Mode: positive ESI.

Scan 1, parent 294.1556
57.0711|44 [C4H9+]
86.9606|19
92.0436|20
101.9545|20
114.0229|19
125.0716|26
126.0560|22
157.0501|1000 [C7H9O4+ loss of C5H15NO3]
158.0536|75
185.1873|20
203.0922|26
209.1292|140
210.1326|41
218.1295|45
219.1332|26
233.2796|19
245.1085|18
247.1152|22
259.0799|22
275.1184|27
292.1179|24
292.2028|540
Identity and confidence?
[M+NH4]+ of C12H20O7, probably Triethyl citrate, CCOC(=O)CC(O)(CC(=O)OCC)C(=O)OCC. tR 8.4 min.
Possible structures for C12H20O7 [M+NH4]+ (probability): Triethyl citrate, CCOC(=O)CC(O)(CC(=O)OCC)C(=O)OCC (0.85); none of these (0.15)

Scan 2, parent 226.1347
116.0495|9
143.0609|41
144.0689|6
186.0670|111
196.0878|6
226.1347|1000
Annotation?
Fragments with one fitting formula: 143.0609 C9H7N2+, 116.0495 C8H6N+. tR 8.5 min.

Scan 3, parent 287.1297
130.0657|14
143.0608|37 [C9H7N2+ loss of C9H8N2]
144.0687|629 [C9H8N2+•]
145.0719|62
146.0606|17
257.1080|47
258.1117|56
270.1037|43 [C18H12N3+ loss of NH3]
271.1096|17
287.1299|1000 [C18H15N4+ (precursor)]
Which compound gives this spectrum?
Ion formula probably C18H15N4+. tR 8.3 min.

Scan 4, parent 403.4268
142.1596|126 [C9H20N+]
202.2175|1000 [C12H28NO+]
203.2208|111
Identity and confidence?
Ion formula probably C24H55N2O2+. This ion alone may not settle the call. tR 8.1 min.

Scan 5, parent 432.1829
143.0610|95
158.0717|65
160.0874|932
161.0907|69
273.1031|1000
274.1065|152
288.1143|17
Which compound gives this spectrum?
Candidate ion formulas, none certain: C19H26N7O3S+ 0.17. Fragments with one fitting formula: 160.0874 C9H10N3+, 158.0717 C9H8N3+, 143.0610 C9H7N2+. tR 8.4 min.

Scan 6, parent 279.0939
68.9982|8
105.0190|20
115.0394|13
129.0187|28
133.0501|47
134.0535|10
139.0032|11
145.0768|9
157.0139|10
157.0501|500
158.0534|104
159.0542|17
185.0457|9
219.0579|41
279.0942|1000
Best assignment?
Ion formula probably C18H16OP+. tR 8.2 min.

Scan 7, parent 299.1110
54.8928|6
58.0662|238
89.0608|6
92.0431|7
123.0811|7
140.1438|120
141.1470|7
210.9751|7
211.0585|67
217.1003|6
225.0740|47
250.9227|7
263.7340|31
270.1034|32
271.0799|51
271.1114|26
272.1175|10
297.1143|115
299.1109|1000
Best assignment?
Ion formula C12H20NaO7+; adduct and structure open. A better scan would help confirm this. tR 8.4 min.

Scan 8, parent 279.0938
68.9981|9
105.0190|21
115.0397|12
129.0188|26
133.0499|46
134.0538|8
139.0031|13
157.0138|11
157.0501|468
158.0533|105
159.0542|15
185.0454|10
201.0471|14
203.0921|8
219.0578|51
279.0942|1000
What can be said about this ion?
Ion formula probably C18H16OP+. tR 8.6 min.

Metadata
Organism: Homo sapiens
Acquired on: Q Exactive
Study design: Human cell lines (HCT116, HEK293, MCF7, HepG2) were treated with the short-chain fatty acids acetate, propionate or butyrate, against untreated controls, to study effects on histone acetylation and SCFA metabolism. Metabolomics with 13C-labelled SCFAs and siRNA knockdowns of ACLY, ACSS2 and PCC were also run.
Material: cultured cells
Data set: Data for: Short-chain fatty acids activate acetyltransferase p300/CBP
